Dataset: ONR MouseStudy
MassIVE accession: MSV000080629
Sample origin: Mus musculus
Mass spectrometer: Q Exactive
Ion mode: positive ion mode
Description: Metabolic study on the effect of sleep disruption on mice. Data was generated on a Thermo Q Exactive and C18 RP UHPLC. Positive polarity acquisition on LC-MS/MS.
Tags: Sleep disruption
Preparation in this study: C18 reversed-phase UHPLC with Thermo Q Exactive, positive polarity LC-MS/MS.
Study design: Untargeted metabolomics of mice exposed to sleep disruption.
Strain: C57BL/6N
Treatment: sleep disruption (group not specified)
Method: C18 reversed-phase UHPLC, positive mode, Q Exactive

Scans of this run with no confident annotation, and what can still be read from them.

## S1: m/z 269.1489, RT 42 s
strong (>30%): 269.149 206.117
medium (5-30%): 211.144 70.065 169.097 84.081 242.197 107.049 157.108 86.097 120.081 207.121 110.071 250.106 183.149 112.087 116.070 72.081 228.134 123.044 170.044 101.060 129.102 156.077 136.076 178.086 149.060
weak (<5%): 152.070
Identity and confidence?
Likely formula C13H20N2O4 ([M+H]+, ion C13H21N2O4+). (p = 0.73).
Peaks: 269.149 C13H21N2O4+ (precursor); 211.144 C11H19N2O2+; 206.117 C12H16NO2+; 183.149 C10H19N2O+; 178.086 C10H12NO2+; 170.044 C7H8NO4+; 169.097 C8H13N2O2+; 152.070 C8H10NO2+; 149.060 C9H9O2+; 136.076 C8H10NO+; 129.102 C6H13N2O+; 123.044 C7H7O2+; 120.081 C8H10N+; 116.070 C5H10NO2+; 107.049 C7H7O+; 101.060 C5H9O2+; 86.097 C5H12N+; 84.081 C5H10N+; 72.081 C4H10N+; 70.065 C4H8N+
Chance of each structure for C13H20N2O4 [M+H]+: NCCCCNC(Cc1ccc(O)c(O)c1)C(=O)O (in silico), p=17%; C#CC1CCOC1C(=O)NCCCCC(N)C(=O)O, p=5%; not listed, p=78%

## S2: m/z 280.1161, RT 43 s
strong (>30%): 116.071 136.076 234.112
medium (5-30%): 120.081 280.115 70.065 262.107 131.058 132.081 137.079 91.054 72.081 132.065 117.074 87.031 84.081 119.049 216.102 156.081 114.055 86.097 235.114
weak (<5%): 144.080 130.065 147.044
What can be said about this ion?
Ion formula probably C14H18NO5+. A better scan would help confirm this. (p = 0.72).
Peaks: 280.115 C14H18NO5+ (precursor); 262.107 C14H16NO4+; 234.112 C13H16NO3+; 216.102 C13H14NO2+; 156.081 C11H10N+; 147.044 C9H7O2+; 144.080 C10H10N+; 136.076 C8H10NO+; 132.081 C9H10N+; 132.065 C5H10NO3+; 130.065 C9H8N+; 120.081 C8H10N+; 119.049 C8H7O+; 116.071 C5H10NO2+; 114.055 C5H8NO2+; 91.054 C7H7+; 86.097 C5H12N+; 84.081 C5H10N+; 72.081 C4H10N+; 70.065 C4H8N+

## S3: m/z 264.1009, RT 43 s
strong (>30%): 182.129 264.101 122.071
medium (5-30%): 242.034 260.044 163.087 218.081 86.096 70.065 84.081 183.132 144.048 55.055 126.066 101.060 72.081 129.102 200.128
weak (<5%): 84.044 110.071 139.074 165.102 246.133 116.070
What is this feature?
Candidate ion formulas, none certain: C9H18N3O4S+ (score 0.12, explains 73%). Small ions: 129.102 C6H13N2O+, 126.066 C5H8N3O+, 122.071 C6H8N3+, 101.060 C5H9O2+, 86.096 C5H12N+, 84.081 C5H10N+, 72.081 C4H10N+, 70.065 C4H8N+, 55.055 C4H7+. Often a marker: 86.096 (leucine or isoleucine immonium); isomers are possible.

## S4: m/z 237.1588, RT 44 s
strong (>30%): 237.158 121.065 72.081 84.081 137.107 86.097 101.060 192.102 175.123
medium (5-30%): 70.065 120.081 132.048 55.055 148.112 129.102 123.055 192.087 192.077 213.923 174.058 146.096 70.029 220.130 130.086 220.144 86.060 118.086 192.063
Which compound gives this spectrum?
Ion formula probably C13H21N2O2+. (p = 0.55).
Peaks: 237.158 C13H21N2O2+ (precursor); 192.102 C11H14NO2+; 175.123 C11H15N2+; 148.112 C10H14N+; 146.096 C10H12N+; 137.107 C8H13N2+; 130.086 C6H12NO2+; 129.102 C6H13N2O+; 123.055 C6H7N2O+; 121.065 C8H9O+; 120.081 C8H10N+; 118.086 C5H12NO2+; 101.060 C5H9O2+; 86.097 C5H12N+; 86.060 C4H8NO+; 84.081 C5H10N+; 72.081 C4H10N+; 70.065 C4H8N+; 70.029 C3H4NO+; 55.055 C4H7+

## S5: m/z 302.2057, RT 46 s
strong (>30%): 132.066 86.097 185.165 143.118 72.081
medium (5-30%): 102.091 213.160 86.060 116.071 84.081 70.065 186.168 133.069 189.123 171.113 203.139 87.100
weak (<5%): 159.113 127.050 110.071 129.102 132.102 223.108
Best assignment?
Likely formula C14H27N3O4 ([M+H]+, ion C14H28N3O4+). (p = 0.71).
Peaks: 213.160 C11H21N2O2+; 203.139 C9H19N2O3+; 189.123 C8H17N2O3+; 185.165 C10H21N2O+; 171.113 C8H15N2O2+; 159.113 C7H15N2O2+; 143.118 C7H15N2O+; 132.102 C6H14NO2+; 132.066 C5H10NO3+; 129.102 C6H13N2O+; 127.050 C5H7N2O2+; 116.071 C5H10NO2+; 110.071 C5H8N3+; 102.091 C5H12NO+; 86.097 C5H12N+; 86.060 C4H8NO+; 84.081 C5H10N+; 72.081 C4H10N+; 70.065 C4H8N+

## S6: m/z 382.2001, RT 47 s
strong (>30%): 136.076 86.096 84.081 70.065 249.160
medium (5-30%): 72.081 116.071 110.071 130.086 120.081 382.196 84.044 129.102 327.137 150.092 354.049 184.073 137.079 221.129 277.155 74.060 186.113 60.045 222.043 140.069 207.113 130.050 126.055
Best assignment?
Likely formula C18H27N3O6 ([M+H]+, ion C18H28N3O6+). (p = 0.70).
Peaks: 382.196 C18H28N3O6+ (precursor); 277.155 C15H21N2O3+; 249.160 C14H21N2O2+; 221.129 C12H17N2O2+; 207.113 C11H15N2O2+; 186.113 C9H16NO3+; 184.073 C9H12O4+•; 150.092 C9H12NO+; 136.076 C8H10NO+; 130.086 C6H12NO2+; 130.050 C5H8NO3+; 129.102 C6H13N2O+; 126.055 C6H8NO2+; 120.081 C8H10N+; 116.071 C5H10NO2+; 110.071 C5H8N3+; 86.096 C5H12N+; 84.081 C5H10N+; 84.044 C4H6NO+; 74.060 C3H8NO+; 72.081 C4H10N+; 70.065 C4H8N+; 60.045 C2H6NO+

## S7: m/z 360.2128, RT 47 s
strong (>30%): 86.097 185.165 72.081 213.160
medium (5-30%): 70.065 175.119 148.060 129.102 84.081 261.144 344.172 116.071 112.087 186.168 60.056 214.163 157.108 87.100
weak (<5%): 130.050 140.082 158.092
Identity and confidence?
Tentatively Leu-Val-Glu, CC(C)CC(N)C(=O)NC(C(=O)NC(CCC(=O)O)C(=O)O)C(C)C or a related isomer (C16H29N3O6, [M+H]+). Likely class: Polypeptides. A better scan would help confirm this. (p = 0.50).
Peaks: 261.144 C11H21N2O5+; 213.160 C11H21N2O2+; 185.165 C10H21N2O+; 158.092 C6H12N3O2+; 148.060 C5H10NO4+; 140.082 C6H10N3O+; 130.050 C5H8NO3+; 129.102 C6H13N2O+; 116.071 C5H10NO2+; 112.087 C5H10N3+; 86.097 C5H12N+; 84.081 C5H10N+; 72.081 C4H10N+; 70.065 C4H8N+
Chance of each structure for C16H29N3O6 [M+H]+: Val-Ile-Glu, CCC(C)C(NC(=O)C(N)C(C)C)C(=O)NC(CCC(=O)O)C(=O)O, p=5%; Leu-Val-Glu, CC(C)CC(N)C(=O)NC(C(=O)NC(CCC(=O)O)C(=O)O)C(C)C, p=4%; Ile-Val-Glu, CCC(C)C(N)C(=O)NC(C(=O)NC(CCC(=O)O)C(=O)O)C(C)C, p=3%; not listed, p=88%

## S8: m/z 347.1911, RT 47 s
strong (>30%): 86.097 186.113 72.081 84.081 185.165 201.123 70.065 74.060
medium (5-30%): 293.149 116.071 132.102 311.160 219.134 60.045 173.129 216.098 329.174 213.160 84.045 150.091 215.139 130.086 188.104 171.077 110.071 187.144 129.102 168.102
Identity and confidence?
Likely formula C14H26N4O6 ([M+H]+, ion C14H27N4O6+). (p = 0.75).
Peaks: 219.134 C9H19N2O4+; 216.098 C8H14N3O4+; 215.139 C10H19N2O3+; 213.160 C11H21N2O2+; 201.123 C9H17N2O3+; 187.144 C9H19N2O2+; 186.113 C9H16NO3+; 185.165 C10H21N2O+; 173.129 C8H17N2O2+; 171.077 C7H11N2O3+; 168.102 C9H14NO2+; 150.091 C9H12NO+; 132.102 C6H14NO2+; 130.086 C6H12NO2+; 129.102 C6H13N2O+; 116.071 C5H10NO2+; 110.071 C5H8N3+; 86.097 C5H12N+; 84.081 C5H10N+; 84.045 C4H6NO+; 74.060 C3H8NO+; 72.081 C4H10N+; 70.065 C4H8N+; 60.045 C2H6NO+

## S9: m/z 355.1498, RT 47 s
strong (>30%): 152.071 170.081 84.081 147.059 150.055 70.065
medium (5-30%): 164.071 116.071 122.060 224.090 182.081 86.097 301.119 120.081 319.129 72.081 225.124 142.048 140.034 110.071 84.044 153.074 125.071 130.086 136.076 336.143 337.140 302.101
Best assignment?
Likely formula C16H22N2O7 ([M+H]+, ion C16H23N2O7+). (p = 0.80).
Peaks: 337.140 C16H21N2O6+; 319.129 C16H19N2O5+; 302.101 C16H16NO5+; 301.119 C16H17N2O4+; 225.124 C11H17N2O3+; 182.081 C9H12NO3+; 170.081 C8H12NO3+; 164.071 C9H10NO2+; 152.071 C8H10NO2+; 150.055 C8H8NO2+; 140.034 C6H6NO3+; 136.076 C8H10NO+; 130.086 C6H12NO2+; 125.071 C6H9N2O+; 122.060 C7H8NO+; 120.081 C8H10N+; 116.071 C5H10NO2+; 86.097 C5H12N+; 84.081 C5H10N+; 84.044 C4H6NO+; 72.081 C4H10N+; 70.065 C4H8N+

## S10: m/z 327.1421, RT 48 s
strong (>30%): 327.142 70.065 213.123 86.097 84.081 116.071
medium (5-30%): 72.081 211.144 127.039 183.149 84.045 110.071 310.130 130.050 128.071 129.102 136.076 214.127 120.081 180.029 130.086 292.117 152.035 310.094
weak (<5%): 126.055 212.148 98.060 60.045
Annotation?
Small ions: 136.076 C8H10NO+, 130.050 C5H8NO3+, 127.039 C6H7O3+, 126.055 C6H8NO2+, 120.081 C8H10N+, 116.071 C5H10NO2+, 86.097 C5H12N+, 84.081 C5H10N+, 84.045 C4H6NO+, 72.081 C4H10N+, 70.065 C4H8N+. Often a marker: 86.097 (leucine or isoleucine immonium), 84.081 (lysine or pipecolate immonium), 84.045 (glutamate or glutamine fragment); isomers are possible.

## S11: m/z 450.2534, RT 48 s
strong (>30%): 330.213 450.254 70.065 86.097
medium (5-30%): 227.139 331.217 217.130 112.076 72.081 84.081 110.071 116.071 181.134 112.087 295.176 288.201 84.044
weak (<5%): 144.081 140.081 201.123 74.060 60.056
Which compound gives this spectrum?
Ion formula probably C18H36N5O8+. (p = 0.52).
Peaks: 450.254 C18H36N5O8+ (precursor); 330.213 C14H28N5O4+; 295.176 C13H27O7+; 227.139 C11H19N2O3+; 217.130 C8H17N4O3+; 201.123 C9H17N2O3+; 181.134 C10H17N2O+; 144.081 C10H10N+; 140.081 C6H10N3O+; 116.071 C5H10NO2+; 112.087 C5H10N3+; 112.076 C6H10NO+; 110.071 C5H8N3+; 86.097 C5H12N+; 84.081 C5H10N+; 84.044 C4H6NO+; 74.060 C3H8NO+; 72.081 C4H10N+; 70.065 C4H8N+

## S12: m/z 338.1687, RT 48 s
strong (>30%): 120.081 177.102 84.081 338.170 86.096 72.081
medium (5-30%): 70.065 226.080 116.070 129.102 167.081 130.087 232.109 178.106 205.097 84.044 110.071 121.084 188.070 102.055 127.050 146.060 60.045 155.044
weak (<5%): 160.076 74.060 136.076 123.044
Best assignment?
Likely formula C16H23N3O5 ([M+H]+, ion C16H24N3O5+). (p = 0.77).
Peaks: 338.170 C16H24N3O5+ (precursor); 205.097 C11H13N2O2+; 188.070 C11H10NO2+; 177.102 C10H13N2O+; 167.081 C8H11N2O2+; 160.076 C10H10NO+; 146.060 C9H8NO+; 136.076 C8H10NO+; 130.087 C6H12NO2+; 129.102 C6H13N2O+; 127.050 C5H7N2O2+; 123.044 C7H7O2+; 120.081 C8H10N+; 116.070 C5H10NO2+; 110.071 C5H8N3+; 102.055 C4H8NO2+; 86.096 C5H12N+; 84.081 C5H10N+; 84.044 C4H6NO+; 74.060 C3H8NO+; 72.081 C4H10N+; 70.065 C4H8N+; 60.045 C2H6NO+

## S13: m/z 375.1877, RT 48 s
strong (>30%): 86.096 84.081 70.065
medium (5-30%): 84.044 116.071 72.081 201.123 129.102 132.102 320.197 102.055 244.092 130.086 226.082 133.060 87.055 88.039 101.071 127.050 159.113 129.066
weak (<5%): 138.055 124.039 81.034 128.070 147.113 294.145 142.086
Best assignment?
Likely formula C15H26N4O7 ([M+H]+, ion C15H27N4O7+). A better scan would help confirm this. (p = 0.90).
Peaks: 294.145 C14H20N3O4+; 244.092 C9H14N3O5+; 226.082 C9H12N3O4+; 201.123 C9H17N2O3+; 159.113 C7H15N2O2+; 147.113 C6H15N2O2+; 142.086 C7H12NO2+; 138.055 C7H8NO2+; 133.060 C4H9N2O3+; 132.102 C6H14NO2+; 130.086 C6H12NO2+; 129.102 C6H13N2O+; 129.066 C5H9N2O2+; 128.070 C6H10NO2+; 127.050 C5H7N2O2+; 124.039 C6H6NO2+; 116.071 C5H10NO2+; 102.055 C4H8NO2+; 101.071 C4H9N2O+; 88.039 C3H6NO2+; 87.055 C3H7N2O+; 86.096 C5H12N+; 84.081 C5H10N+; 84.044 C4H6NO+; 81.034 C5H5O+; 72.081 C4H10N+; 70.065 C4H8N+

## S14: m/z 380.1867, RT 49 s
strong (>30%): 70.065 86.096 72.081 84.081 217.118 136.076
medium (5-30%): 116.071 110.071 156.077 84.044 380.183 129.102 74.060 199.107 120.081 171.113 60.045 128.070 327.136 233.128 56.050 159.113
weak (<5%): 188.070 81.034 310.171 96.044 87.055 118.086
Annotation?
Small ions: 120.081 C8H10N+, 116.071 C5H10NO2+, 110.071 C5H8N3+, 86.096 C5H12N+, 84.081 C5H10N+, 84.044 C4H6NO+, 74.060 C3H8NO+, 72.081 C4H10N+, 70.065 C4H8N+, 60.045 C2H6NO+, 56.050 C3H6N+. Often a marker: 110.071 (histidine immonium), 86.096 (leucine or isoleucine immonium), 84.081 (lysine or pipecolate immonium); isomers are possible.

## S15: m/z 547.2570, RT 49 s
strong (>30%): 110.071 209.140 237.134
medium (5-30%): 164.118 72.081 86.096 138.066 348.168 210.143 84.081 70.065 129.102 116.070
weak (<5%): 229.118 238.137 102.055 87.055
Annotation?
Small ions: 116.070 C5H10NO2+, 86.096 C5H12N+, 84.081 C5H10N+, 72.081 C4H10N+, 70.065 C4H8N+. Often a marker: 86.096 (leucine or isoleucine immonium); isomers are possible.

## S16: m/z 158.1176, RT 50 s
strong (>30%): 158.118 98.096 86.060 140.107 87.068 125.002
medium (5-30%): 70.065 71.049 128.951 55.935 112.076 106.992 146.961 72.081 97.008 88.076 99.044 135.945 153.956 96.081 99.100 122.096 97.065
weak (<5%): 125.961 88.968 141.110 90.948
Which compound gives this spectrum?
Likely formula C8H15NO2 ([M+H]+, ion C8H16NO2+). (p = 0.75).
Peaks: 158.118 C8H16NO2+ (precursor); 140.107 C8H14NO+; 122.096 C8H12N+; 112.076 C6H10NO+; 99.044 C5H7O2+; 98.096 C6H12N+; 97.065 C6H9O+; 96.081 C6H10N+; 88.076 C4H10NO+; 86.060 C4H8NO+; 72.081 C4H10N+; 71.049 C4H7O+; 70.065 C4H8N+

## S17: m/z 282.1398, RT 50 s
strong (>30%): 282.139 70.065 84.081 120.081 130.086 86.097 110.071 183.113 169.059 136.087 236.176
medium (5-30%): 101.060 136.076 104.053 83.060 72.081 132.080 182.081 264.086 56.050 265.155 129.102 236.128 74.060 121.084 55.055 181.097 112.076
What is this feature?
Small ions: 129.102 C6H13N2O+, 110.071 C5H8N3+, 83.060 C4H7N2+, 74.060 C3H8NO+, 72.081 C4H10N+, 70.065 C4H8N+, 56.050 C3H6N+, 55.055 C4H7+. Often a marker: 110.071 (histidine immonium), 70.065 (proline immonium); isomers are possible.

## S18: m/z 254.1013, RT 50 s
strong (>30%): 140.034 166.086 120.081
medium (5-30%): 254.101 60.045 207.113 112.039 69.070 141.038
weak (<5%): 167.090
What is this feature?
Likely formula C12H15NO5 ([M+H]+, ion C12H16NO5+). (p = 0.86).
Peaks: 254.101 C12H16NO5+ (precursor); 166.086 C9H12NO2+; 140.034 C6H6NO3+; 120.081 C8H10N+; 112.039 C5H6NO2+; 69.070 C5H9+; 60.045 C2H6NO+

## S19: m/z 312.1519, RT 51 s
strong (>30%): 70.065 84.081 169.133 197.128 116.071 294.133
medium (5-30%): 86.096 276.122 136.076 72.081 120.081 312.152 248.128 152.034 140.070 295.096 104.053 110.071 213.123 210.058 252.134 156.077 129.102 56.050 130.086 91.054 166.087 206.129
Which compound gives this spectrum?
Likely formula C12H23N3O5 ([M+Na]+, ion C12H23N3NaO5+). This ion alone may not settle the call. (p = 0.84).
Peaks: 312.152 C12H23N3NaO5+ (precursor); 252.134 C12H18N3O3+; 213.123 C10H17N2O3+; 206.129 C11H16N3O+; 197.128 C10H17N2O2+; 169.133 C9H17N2O+; 166.087 C9H12NO2+; 156.077 C6H10N3O2+; 152.034 C7H6NO3+; 140.070 C7H10NO2+; 136.076 C8H10NO+; 130.086 C6H12NO2+; 129.102 C6H13N2O+; 120.081 C8H10N+; 116.071 C5H10NO2+; 110.071 C5H8N3+; 91.054 C7H7+; 86.096 C5H12N+; 84.081 C5H10N+; 72.081 C4H10N+; 70.065 C4H8N+; 56.050 C3H6N+
